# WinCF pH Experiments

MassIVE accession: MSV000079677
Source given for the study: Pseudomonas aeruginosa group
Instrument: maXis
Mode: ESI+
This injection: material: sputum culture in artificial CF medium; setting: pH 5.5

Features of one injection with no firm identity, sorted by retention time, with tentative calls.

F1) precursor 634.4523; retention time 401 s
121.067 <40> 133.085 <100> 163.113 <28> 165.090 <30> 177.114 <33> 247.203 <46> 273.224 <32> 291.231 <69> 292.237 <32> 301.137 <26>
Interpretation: The ion is C33H64NO10+. This scan alone may not settle the call.

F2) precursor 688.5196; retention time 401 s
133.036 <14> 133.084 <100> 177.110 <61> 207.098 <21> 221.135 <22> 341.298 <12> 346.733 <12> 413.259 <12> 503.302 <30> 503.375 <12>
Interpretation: Ion formula probably C34H74NO12+. This scan alone may not settle the call.

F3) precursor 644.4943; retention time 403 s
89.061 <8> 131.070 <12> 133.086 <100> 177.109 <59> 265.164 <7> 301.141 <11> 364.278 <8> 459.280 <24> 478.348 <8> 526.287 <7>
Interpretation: Tentatively CCCCCCCCCCCCOCCOCCOCCOCCOCCOCCOCCOCCOCCOCCO or a related isomer (C32H66O11, [M+NH4]+). Estimated probability 0.70.
Possible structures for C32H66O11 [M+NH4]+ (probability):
- CCCCCCCCCCCCOCCOCCOCCOCCOCCOCCOCCOCCOCCOCCO (0.70)
- none of these (0.30)
Annotated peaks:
- 131.070 C6H11O3+
- 133.086 C6H13O3+
- 265.164 C12H25O6+
- 459.280 C20H43O11+

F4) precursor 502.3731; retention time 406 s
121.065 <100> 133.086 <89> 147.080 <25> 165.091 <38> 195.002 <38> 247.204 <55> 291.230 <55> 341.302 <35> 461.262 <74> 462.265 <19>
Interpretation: Ion formula probably C27H52NO7+. Estimated probability 0.87.
Possible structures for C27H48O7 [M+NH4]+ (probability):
- CCCCCCCCCc1ccc(OCCOCCOCCOCCOCCOCCO)cc1 (0.45)
- none of these (0.55)
Annotated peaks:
- 121.065 C8H9O+
- 147.080 C10H11O+
- 165.091 C10H13O2+
- 341.302 C21H41O3+

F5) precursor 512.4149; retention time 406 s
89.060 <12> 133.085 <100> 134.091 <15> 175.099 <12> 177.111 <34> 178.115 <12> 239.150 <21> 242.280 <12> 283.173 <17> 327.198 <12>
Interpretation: Ion formula probably C26H58NO8+. Estimated probability 0.57.
Possible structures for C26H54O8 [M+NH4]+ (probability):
- Dodecylheptaglycol, CCCCCCCCCCCCOCCOCCOCCOCCOCCOCCOCCO (0.38)
- none of these (0.62)
Annotated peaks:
- 89.060 C4H9O2+
- 133.085 C6H13O3+
- 175.099 C11H13NO+•
- 239.150 C10H23O6+
- 283.173 C12H27O7+

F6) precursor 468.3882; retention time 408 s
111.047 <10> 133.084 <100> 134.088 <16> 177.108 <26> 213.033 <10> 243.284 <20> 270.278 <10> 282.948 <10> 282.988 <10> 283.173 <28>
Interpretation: Likely formula C24H50O7 ([M+NH4]+, ion C24H54NO7+). Some main peaks are unassigned, so the spectrum may be mixed.

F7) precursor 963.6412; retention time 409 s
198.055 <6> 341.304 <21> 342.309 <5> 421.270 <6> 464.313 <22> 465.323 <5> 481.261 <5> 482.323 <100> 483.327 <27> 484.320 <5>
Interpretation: Ion formula probably C46H97N2O14P2+. This scan alone may not settle the call. Estimated probability 0.78.
Annotated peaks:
- 198.055 C12H8NO2+
- 341.304 C21H41O3+

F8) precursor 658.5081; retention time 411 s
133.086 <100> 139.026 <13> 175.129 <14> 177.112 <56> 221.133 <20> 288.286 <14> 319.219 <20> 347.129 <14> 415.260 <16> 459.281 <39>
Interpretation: Ion formula probably C33H72NO11+. Estimated probability 0.57.
Possible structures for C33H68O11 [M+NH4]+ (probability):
- C13-Alcohol-10-ethoxylate, CCCCCCCCCCCCCOCCOCCOCCOCCOCCOCCOCCOCCOCCOCCO (0.19)
- none of these (0.81)
Annotated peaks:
- 133.086 C6H13O3+
- 177.112 C8H17O4+
- 221.133 C17H17+
- 459.281 C20H43O11+

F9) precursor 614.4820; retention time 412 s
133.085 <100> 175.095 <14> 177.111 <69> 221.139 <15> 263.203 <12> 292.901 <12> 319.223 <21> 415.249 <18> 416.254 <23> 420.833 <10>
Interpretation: Ion formula probably C31H68NO10+. Estimated probability 0.57.
Possible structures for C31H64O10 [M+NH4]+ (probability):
- CCCCCCCCCCCCCOCCOCCOCCOCCOCCOCCOCCOCCOCCO (0.20)
- CC(C)CCCCCCCCCCOCCOCCOCCOCCOCCOCCOCCOCCOCCO (0.03)
- none of these (0.77)
Annotated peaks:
- 133.085 C6H13O3+
- 177.111 C8H17O4+
- 221.139 C10H21O5+

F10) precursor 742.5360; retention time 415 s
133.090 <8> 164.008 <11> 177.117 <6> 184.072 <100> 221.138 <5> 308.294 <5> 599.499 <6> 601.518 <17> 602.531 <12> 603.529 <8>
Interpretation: Ion formula probably C41H77NO8P+. Likely class: Glycerophospholipids. Estimated probability 0.86.
Annotated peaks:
- 308.294 C20H38NO+
- 599.499 C39H67O4+
- 601.518 C39H69O4+

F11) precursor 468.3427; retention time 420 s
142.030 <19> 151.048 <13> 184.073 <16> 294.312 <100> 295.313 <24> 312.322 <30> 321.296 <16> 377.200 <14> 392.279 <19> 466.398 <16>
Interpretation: No confident match or formula.

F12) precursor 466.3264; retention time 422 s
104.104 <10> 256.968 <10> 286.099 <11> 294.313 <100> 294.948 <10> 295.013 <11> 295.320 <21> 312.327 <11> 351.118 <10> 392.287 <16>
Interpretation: Ion formula probably C23H49NO6P+. This scan alone may not settle the call.

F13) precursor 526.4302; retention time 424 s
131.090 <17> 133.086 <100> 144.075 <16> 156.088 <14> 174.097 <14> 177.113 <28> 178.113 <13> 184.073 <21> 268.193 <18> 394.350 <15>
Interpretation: Ion formula probably C27H60NO8+. This scan alone may not settle the call.

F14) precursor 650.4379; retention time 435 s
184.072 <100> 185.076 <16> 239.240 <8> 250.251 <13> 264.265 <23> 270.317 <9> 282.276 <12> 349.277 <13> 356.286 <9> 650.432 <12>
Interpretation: Tentatively the lipid PC 25:1;O (C33H64NO9P, [M+H]+). This scan alone may not settle the call. Estimated probability 0.67.
Annotated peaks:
- 270.317 C18H40N+
- 349.277 C25H35N+•
- 650.432 C33H65NO9P+ precursor

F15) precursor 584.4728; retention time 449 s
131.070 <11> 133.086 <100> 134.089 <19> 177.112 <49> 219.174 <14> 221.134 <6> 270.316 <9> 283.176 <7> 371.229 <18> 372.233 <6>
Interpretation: Tentatively CCCCCCCCCCCCCCOCCOCCOCCOCCOCCOCCOCCOCCO or a related isomer (C30H62O9, [M+NH4]+). Likely class: Organooxygen compounds. Estimated probability 0.69.
Possible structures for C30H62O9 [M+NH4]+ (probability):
- CCCCCCCCCCCCCCOCCOCCOCCOCCOCCOCCOCCOCCO (0.69)
- none of these (0.31)
Annotated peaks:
- 131.070 C6H11O3+
- 133.086 C6H13O3+
- 177.112 C8H17O4+
- 219.174 C15H23O+
- 270.316 C18H40N+
- 283.176 C12H27O7+
- 371.229 C16H35O9+

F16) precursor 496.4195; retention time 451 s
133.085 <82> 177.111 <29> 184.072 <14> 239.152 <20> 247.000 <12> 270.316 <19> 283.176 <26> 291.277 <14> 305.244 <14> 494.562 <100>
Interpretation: Ion formula probably C26H58NO7+.

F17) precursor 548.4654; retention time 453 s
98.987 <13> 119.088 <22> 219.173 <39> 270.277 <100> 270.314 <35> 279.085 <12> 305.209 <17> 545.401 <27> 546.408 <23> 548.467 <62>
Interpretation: Ion formula probably C34H62NO4+. This scan alone may not settle the call.

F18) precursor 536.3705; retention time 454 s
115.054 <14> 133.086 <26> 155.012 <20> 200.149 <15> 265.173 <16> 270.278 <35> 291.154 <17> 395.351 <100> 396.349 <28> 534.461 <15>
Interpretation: Ion formula probably C27H55NO7P+.

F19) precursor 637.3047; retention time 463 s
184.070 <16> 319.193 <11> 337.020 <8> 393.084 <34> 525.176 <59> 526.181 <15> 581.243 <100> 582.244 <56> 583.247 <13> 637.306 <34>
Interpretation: Mass differences fit C4H8 to 581.243.

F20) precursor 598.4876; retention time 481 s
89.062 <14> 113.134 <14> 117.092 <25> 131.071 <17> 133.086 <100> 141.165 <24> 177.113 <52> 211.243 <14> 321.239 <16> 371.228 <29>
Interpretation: Low-mass fragments fit 131.071 C6H11O3+.

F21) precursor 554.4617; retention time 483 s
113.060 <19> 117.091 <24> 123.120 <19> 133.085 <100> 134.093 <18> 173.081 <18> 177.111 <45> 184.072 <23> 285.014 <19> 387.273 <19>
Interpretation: Low-mass fragments fit 113.060 C6H9O2+.

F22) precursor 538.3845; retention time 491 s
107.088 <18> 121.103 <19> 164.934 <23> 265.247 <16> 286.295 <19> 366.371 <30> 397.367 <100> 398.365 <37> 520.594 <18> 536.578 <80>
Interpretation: Ion formula probably C27H57NO7P+. This scan alone may not settle the call. Some main peaks are unassigned, so the spectrum may be mixed.

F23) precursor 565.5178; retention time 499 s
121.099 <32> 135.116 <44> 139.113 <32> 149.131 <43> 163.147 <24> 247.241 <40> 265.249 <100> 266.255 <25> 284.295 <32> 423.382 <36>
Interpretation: Low-mass fragments fit 163.147 C12H19+, 135.116 C10H15+.

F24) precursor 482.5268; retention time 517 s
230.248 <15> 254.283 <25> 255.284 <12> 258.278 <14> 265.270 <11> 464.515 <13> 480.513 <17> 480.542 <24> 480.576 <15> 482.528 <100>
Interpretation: The ion is C32H68NO+. This scan alone may not settle the call.

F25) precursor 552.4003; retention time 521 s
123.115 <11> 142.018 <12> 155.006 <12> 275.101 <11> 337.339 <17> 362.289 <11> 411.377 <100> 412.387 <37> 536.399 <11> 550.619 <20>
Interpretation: The ion is C28H59NO7P+. This scan alone may not settle the call.

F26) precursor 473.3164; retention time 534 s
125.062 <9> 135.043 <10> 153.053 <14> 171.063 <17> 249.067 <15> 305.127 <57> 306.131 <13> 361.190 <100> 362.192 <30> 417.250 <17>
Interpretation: Ion formula probably C31H41N2O2+. This ion alone may not settle the call. Estimated probability 0.60.
Annotated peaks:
- 135.043 C8H7O2+
- 249.067 C15H9N2O2+
- 305.127 C19H17N2O2+
- 361.190 C23H25N2O2+

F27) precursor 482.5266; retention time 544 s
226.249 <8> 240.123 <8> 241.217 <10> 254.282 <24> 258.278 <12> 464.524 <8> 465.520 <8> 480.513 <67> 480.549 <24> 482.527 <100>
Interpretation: The ion is C32H68NO+. This scan alone may not settle the call.

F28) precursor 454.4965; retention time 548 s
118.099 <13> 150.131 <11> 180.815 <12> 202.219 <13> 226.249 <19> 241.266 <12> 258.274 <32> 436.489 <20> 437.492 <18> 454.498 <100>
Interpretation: Ion formula probably C30H64NO+. This scan alone may not settle the call.

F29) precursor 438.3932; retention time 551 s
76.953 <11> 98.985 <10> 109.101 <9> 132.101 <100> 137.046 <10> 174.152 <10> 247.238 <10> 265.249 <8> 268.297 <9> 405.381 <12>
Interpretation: Ion formula probably C27H52NO3+.

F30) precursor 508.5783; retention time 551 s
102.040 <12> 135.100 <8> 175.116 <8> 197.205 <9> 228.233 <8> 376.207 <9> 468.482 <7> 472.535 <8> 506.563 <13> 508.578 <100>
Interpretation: Ion formula probably C35H74N+. This scan alone may not settle the call.

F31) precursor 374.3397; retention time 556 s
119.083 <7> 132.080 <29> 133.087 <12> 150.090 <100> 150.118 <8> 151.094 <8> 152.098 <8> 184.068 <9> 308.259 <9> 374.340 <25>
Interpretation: Ion formula probably C25H44NO+. This scan alone may not settle the call.

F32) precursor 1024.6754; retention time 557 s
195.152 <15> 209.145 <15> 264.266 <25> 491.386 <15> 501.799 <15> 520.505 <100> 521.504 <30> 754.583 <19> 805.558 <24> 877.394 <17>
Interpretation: Likely formula C52H97NO18 ([M+H]+, ion C52H98NO18+). Some main peaks are unassigned, so the spectrum may be mixed.

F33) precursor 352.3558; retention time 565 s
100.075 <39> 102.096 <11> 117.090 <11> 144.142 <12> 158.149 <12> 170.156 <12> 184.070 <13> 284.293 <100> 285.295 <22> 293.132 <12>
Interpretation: Ion formula probably C23H46NO+. Estimated probability 0.54.
Annotated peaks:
- 100.075 C5H10NO+
- 284.293 C18H38NO+ loss of C5H8

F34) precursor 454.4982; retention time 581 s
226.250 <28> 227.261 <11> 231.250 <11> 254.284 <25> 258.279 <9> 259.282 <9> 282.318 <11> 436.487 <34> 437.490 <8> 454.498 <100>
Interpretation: Ion formula probably C30H64NO+.
